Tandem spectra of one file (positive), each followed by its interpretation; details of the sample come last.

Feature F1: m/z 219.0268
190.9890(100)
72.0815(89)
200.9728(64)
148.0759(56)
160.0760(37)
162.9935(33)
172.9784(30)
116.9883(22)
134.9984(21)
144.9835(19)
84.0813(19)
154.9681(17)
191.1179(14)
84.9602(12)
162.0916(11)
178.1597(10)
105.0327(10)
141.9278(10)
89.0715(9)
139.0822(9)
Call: No formula scored well. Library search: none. The spectrum may be mixed. Retention 73 s. CE 40.

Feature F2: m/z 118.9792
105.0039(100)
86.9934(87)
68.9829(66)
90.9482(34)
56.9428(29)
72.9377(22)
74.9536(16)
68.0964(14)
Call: Neutral losses: C2H4 to 90.9482. No formula scored well. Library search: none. The spectrum may be mixed. Retention 73 s. CE 40.

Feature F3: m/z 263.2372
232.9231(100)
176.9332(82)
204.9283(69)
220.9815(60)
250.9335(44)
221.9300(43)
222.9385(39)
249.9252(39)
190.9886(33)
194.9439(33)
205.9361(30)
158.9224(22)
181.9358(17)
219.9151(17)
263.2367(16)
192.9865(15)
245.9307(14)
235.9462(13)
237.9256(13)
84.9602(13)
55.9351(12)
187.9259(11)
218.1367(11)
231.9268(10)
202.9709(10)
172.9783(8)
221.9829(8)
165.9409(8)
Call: Likely inorganic or metal-containing ion. The spectrum may be mixed. Retention 71 s. CE 40.

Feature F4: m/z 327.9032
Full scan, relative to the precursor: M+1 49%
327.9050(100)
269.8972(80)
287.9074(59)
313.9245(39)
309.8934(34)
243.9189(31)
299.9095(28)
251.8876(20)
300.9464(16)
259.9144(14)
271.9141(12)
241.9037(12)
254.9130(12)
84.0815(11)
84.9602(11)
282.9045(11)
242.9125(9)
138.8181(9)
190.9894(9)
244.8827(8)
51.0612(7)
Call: Likely inorganic or metal-containing ion. Retention 71 s. CE 40.

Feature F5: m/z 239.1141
239.1141(100) = C10H15N4O3+ (precursor)
193.1087(53) = C9H13N4O+ (CH2O2 lost)
166.0975(21) = C8H12N3O+ (C2H3NO2 lost)
178.0981(21) = C9H12N3O+ (CH3NO2 lost)
165.0901(15) = C8H11N3O+•
122.0837(11) = C7H10N2+•
148.0871(9) = C8H10N3+ (C2H5NO3 lost)
124.9223(9)
122.9246(8)
133.0759(8) = C8H9N2+
195.1250(5) = C9H15N4O+ (CO2 lost)
194.0930(5) = C9H12N3O2+ (CH3NO lost)
121.0762(4) = C7H9N2+
161.0713(3) = C9H9N2O+ (CH6N2O2 lost)
122.0714(3) = C6H8N3+
166.0282(3)
Call: C10H15N4O3+; most likely C10H14N4O3 as [M+H]+. No structure assigned. Class: Carboxylic acids and derivatives. The spectrum may be mixed. Retention 72 s. CE 40.

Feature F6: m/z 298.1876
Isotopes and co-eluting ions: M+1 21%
239.1142(100) = C10H15N4O3+ (C3H9N lost)
193.1088(79) = C9H13N4O+
298.1877(58) = C13H24N5O3+ (precursor)
181.0500(26)
166.0976(24) = C8H12N3O+
178.0982(21) = C9H12N3O+
148.0874(12) = C8H10N3+
216.0814(11)
194.0932(10) = C9H12N3O2+
165.0904(8)
216.0428(7)
239.1408(6)
255.8797(5)
176.0827(5)
133.0759(5) = C8H9N2+
194.1121(4)
Call: Ion formula probably C13H24N5O3+. Class: Carboxylic acids and derivatives. Retention 71 s. CE 40.
Candidates for C13H24N5O3 [M]+, with the chance of each: 0.26 Diphthamide, C[N+](C)(C)C(CCc1nc(CC(N)C(=O)O)c[nH]1)C(N)=O; 0.74 none of these

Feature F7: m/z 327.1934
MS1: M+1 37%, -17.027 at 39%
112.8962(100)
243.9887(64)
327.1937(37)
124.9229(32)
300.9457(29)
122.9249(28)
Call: Ion formula probably C16H32KO4+. This ion alone may not settle the call. Much of the strong signal is not assigned to this ion. Retention 73 s. CE 40.

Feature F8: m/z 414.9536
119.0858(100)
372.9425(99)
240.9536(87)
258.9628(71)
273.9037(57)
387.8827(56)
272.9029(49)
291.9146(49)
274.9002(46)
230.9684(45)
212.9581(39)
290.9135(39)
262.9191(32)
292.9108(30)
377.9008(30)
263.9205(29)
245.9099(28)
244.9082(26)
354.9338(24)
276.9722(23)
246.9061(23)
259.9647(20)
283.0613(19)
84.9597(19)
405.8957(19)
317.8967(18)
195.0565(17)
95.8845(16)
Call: Likely inorganic or metal-containing ion. The spectrum may be mixed. Retention 70 s. CE 40.

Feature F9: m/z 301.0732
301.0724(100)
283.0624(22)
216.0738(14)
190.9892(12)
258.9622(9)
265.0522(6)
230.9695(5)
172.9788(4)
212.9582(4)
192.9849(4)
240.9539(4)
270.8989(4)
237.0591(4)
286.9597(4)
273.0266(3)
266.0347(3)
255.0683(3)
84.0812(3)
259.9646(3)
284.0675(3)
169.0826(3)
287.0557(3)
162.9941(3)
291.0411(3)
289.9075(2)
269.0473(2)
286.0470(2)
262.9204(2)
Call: Neutral losses: H2O to 283.0624. Low-mass fragments fit 84.0812 C5H10N+. No formula scored well. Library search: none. The spectrum may be mixed. Retention 71 s. CE 40.

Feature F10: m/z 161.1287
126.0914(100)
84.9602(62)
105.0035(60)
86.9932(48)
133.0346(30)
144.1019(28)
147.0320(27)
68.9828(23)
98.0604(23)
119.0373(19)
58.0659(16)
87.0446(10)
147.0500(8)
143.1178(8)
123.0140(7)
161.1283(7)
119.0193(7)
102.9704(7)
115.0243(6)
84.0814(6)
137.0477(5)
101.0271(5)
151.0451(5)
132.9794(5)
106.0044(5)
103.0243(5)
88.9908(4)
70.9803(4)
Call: The ion is C7H17N2O2+. Much of the strong signal is not assigned to this ion. The spectrum may be mixed. Retention 71 s. CE 40.

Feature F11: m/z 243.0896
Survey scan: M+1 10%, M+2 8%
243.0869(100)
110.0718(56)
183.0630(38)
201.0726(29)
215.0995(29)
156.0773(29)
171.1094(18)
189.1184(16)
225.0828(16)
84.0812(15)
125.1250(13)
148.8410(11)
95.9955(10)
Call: Low-mass fragments fit 156.0773 C6H10N3O2+, 110.0718 C5H8N3+, 84.0812 C5H10N+. No formula scored well. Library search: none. Retention 73 s. CE 40.

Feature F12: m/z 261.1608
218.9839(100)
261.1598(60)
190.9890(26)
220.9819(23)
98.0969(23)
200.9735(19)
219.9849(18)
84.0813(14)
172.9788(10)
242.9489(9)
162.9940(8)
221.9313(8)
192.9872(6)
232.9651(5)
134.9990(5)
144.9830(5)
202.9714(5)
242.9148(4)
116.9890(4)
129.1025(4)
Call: Ion formula probably C15H21N2O2+. This scan alone may not settle the call. Much of the strong signal is not assigned to this ion. The spectrum may be mixed. Retention 70 s. CE 40.

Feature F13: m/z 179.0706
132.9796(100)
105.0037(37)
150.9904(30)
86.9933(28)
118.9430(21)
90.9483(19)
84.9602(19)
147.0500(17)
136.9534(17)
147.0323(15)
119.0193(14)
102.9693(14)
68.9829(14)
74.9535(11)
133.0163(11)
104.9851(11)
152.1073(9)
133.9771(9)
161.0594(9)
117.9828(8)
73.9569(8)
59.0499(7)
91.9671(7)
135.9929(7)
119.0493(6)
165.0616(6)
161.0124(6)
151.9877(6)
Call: Ion formula probably C10H11O3+. This spectrum alone may not be enough to confirm it. Much of the strong signal is not assigned to this ion. The spectrum may be mixed. Retention 71 s. CE 40.

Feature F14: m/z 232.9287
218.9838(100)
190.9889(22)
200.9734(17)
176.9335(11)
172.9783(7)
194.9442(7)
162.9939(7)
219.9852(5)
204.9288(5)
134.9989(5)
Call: Likely inorganic or metal-containing ion. The spectrum may be mixed. Retention 72 s. CE 40.

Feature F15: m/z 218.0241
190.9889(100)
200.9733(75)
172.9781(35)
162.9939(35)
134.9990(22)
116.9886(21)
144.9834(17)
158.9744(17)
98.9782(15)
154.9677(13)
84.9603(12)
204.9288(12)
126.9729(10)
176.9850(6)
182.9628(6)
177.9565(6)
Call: Likely inorganic or metal-containing ion. The spectrum may be mixed. Retention 71 s. CE 40.

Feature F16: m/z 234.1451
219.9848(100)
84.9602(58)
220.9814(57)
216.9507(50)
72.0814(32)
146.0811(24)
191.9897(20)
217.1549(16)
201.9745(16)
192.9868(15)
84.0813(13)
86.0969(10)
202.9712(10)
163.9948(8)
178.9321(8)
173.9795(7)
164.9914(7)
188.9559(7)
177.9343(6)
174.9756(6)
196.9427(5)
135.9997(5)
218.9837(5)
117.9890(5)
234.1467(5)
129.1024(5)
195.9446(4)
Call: Low-mass fragments fit 146.0811 C6H12NO3+, 86.0969 C5H12N+, 84.0813 C5H10N+, 72.0814 C4H10N+. No formula scored well. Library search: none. The spectrum may be mixed. Retention 72 s. CE 40.

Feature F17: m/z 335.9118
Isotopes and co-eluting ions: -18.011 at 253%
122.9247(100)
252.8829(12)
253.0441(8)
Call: Likely inorganic or metal-containing ion. This scan alone may not settle the call. Retention 72 s. CE 40.

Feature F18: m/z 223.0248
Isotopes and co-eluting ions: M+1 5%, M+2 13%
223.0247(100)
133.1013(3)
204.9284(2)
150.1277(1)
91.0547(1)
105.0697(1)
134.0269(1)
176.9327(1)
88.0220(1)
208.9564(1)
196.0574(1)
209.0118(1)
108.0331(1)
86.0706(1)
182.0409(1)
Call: No formula scored well. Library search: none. Retention 72 s. CE 40.

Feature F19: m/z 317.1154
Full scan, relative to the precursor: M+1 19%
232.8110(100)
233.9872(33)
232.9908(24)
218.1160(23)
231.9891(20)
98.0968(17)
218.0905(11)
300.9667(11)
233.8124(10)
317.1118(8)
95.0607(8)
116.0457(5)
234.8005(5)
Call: Ion formula probably C16H22KO4+. This ion alone may not settle the call. Much of the strong signal is not assigned to this ion. Retention 73 s. CE 40.

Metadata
Organism or sample type: Triticum aestivum
MS platform: Thermo Q Exactive HF-X Orbitrap
Material: grain
Strain: Zhoumai 22
Extract: 80% methanol
Method: positive polarity, C18
Sample: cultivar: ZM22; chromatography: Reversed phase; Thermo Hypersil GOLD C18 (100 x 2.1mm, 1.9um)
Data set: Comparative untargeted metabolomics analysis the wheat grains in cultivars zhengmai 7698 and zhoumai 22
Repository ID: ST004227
